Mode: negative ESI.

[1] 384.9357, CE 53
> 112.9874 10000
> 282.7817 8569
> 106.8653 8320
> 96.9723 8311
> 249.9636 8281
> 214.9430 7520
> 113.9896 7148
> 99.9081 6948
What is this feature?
Reads as inorganic or metal-containing ion. Retention time: 715 s.

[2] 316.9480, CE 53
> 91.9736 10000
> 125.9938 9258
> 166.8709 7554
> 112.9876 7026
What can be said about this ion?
Reads as inorganic or metal-containing ion. Retention time: 715 s.

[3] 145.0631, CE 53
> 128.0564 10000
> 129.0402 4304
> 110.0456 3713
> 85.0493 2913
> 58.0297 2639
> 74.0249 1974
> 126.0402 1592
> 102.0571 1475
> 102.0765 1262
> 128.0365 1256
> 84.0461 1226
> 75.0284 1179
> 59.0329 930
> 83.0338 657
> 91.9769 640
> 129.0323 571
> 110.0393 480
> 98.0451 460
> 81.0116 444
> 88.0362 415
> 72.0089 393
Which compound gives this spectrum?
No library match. No formula scored well. Neutral losses: NH3 to 128.0365, HNCO to 102.0571. Retention time: 718 s.

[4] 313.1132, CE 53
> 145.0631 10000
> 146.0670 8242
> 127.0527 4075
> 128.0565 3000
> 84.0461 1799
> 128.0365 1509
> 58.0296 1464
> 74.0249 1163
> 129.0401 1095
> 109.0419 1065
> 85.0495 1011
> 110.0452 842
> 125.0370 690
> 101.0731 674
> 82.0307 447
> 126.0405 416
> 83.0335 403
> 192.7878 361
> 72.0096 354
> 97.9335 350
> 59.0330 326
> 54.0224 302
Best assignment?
Ion formula probably C10H18N4NaO6-. This ion alone may not settle the call. Retention time: 721 s.
Peaks: 58.0296 C2H4NO- | 74.0249 C2H4NO2- | 82.0307 C4H4NO- | 84.0461 C4H6NO- | 101.0731 C4H9N2O- | 109.0419 C5H5N2O- | 126.0405 C2H8NO5- | 128.0365 C5H6NO3-

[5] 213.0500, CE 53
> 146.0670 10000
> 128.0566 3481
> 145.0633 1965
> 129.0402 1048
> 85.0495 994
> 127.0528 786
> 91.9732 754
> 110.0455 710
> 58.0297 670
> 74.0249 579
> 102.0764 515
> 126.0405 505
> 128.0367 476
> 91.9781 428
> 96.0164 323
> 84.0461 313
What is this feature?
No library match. No formula scored well. Retention time: 721 s.

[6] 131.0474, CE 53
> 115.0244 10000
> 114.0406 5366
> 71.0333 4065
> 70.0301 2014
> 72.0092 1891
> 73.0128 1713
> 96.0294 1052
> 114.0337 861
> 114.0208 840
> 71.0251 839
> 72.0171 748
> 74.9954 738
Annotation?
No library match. No formula scored well. Retention time: 731 s.

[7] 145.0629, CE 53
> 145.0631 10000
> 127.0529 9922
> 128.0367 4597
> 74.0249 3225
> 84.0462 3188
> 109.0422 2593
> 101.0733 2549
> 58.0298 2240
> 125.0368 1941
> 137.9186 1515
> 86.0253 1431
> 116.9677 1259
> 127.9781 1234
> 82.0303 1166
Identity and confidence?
Ion C5H9N2O3-, likely [M-H]- of C5H10N2O3; structure open. Retention time: 737 s.

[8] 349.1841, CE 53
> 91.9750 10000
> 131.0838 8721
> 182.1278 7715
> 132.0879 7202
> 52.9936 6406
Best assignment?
The ion is C12H25N6O6-. This scan alone may not settle the call. Retention time: 764 s.

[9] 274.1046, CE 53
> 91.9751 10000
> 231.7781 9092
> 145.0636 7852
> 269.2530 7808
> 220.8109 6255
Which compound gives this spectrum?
Ion formula probably C10H16N3O6-. This scan alone may not settle the call. Much of the strong signal is not assigned to this ion. Retention time: 783 s.

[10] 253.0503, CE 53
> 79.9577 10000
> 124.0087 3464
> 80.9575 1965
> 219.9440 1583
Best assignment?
Tentatively Glutaurine, NC(CCC(=O)NCCS(=O)(=O)O)C(=O)O (C7H14N2O6S, [M-H]-). Retention time: 803 s.
Peaks: 124.0087 C2H6NO3S-
Possible structures for C7H14N2O6S [M-H]- (probability): Glutaurine, NC(CCC(=O)NCCS(=O)(=O)O)C(=O)O: 70% | other: 30%

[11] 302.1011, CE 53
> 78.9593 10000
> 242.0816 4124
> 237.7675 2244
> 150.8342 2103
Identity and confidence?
The ion is C9H21NO8P-. This scan alone may not settle the call. Retention time: 827 s.
Peaks: 78.9593 O3P- | 242.0816 C7H17NO6P- (loss of C2H4O2)

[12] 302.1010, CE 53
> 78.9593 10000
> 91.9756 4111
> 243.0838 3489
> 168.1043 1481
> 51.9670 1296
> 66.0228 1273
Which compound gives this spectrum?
Ion formula probably C9H21NO8P-. This ion alone may not settle the call. Retention time: 830 s.
Peaks: 78.9593 O3P-

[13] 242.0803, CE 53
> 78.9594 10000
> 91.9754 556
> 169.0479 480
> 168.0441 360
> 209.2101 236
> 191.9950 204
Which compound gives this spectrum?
Ion C7H17NO6P-, likely [M-H]- of C7H18NO6P; structure open. Retention time: 833 s.
Peaks: 78.9594 O3P-

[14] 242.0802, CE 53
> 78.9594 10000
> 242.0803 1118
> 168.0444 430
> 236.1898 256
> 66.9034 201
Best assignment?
Ion C7H17NO6P-, likely [M-H]- of C7H18NO6P; structure open. This scan alone may not settle the call. Retention time: 853 s.
Peaks: 78.9594 O3P- | 168.0444 C4H11NO4P- (loss of C3H6O2) | 242.0803 C7H17NO6P- precursor
Possible structures for C7H18NO6P [M-H]- (probability): CN(C)CCOP(=O)(O)OCC(O)CO: 30% | other: 70%

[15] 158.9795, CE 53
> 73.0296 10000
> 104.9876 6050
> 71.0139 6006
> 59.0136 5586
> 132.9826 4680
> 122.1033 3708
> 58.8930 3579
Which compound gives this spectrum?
Reads as inorganic or metal-containing ion. This scan alone may not settle the call. Retention time: 897 s.

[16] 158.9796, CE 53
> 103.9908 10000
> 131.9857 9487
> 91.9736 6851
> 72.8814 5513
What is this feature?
Reads as inorganic or metal-containing ion. This scan alone may not settle the call. Retention time: 900 s.

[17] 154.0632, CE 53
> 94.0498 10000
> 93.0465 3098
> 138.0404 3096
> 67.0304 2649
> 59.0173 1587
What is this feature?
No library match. No formula scored well. Retention time: 962 s.

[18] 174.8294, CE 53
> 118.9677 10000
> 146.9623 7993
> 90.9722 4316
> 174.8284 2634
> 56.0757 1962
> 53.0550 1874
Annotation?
Reads as inorganic or metal-containing ion. The spectrum may be mixed. Retention time: 1423 s.

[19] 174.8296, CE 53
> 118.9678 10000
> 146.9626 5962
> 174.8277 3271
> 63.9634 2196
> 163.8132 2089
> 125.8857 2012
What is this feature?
Reads as inorganic or metal-containing ion. The spectrum may be mixed. Retention time: 1485 s.

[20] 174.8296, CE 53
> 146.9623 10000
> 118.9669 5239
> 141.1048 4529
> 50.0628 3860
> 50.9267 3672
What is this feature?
Reads as inorganic or metal-containing ion. The spectrum may be mixed. Retention time: 1502 s.

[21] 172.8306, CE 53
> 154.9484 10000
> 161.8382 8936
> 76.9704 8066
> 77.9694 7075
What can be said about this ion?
Reads as inorganic or metal-containing ion. Retention time: 1542 s.

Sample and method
Organism: Rattus norvegicus
MS platform: Thermo Q Exactive Orbitrap
Study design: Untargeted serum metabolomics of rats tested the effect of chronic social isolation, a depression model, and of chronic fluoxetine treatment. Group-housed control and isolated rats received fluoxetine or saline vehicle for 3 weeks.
Time: 3 weeks treatment
Health: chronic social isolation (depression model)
Dose: 15 mg/kg/day
Material: serum
Treatment: fluoxetine
Title: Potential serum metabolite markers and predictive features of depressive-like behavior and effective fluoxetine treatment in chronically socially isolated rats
